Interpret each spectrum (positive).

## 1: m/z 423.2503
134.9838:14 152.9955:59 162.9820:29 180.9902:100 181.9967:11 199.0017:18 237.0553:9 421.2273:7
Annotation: Tentatively dibutyl 2-dibutoxyphosphorylbutanedioate, CCCCOC(=O)CC(C(=O)OCCCC)P(=O)(OCCCC)OCCCC (C20H39O7P, [M+H]+). Likely class: Organic phosphonic acids and derivatives. (p = 0.64). RT 10.5 min.
Peak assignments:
- 180.9902: C4H6O6P+
- 152.9955: C3H6O5P+
- 134.9838: C3H4O4P+
Possible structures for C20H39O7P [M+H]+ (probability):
- 0.64 dibutyl 2-dibutoxyphosphorylbutanedioate, CCCCOC(=O)CC(C(=O)OCCCC)P(=O)(OCCCC)OCCCC
- 0.36 other

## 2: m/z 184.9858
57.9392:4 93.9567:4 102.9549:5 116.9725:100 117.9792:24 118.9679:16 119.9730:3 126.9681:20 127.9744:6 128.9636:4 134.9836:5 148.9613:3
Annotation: Reads as inorganic or metal-containing ion. (p = 0.80). RT 10.6 min.

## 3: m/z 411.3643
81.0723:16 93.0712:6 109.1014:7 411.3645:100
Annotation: The ion is C29H47O+. This scan alone may not settle the call. RT 10.7 min.

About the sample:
Organism or sample type: Homo sapiens
Mass spectrometer: maXis
Preparation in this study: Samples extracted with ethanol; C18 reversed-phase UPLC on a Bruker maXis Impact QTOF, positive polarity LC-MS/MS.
Method: C18 RP-UPLC maXis Impact positive mode
Material: oral cavity swab
Clinical group: healthy late preterm infant
Tags: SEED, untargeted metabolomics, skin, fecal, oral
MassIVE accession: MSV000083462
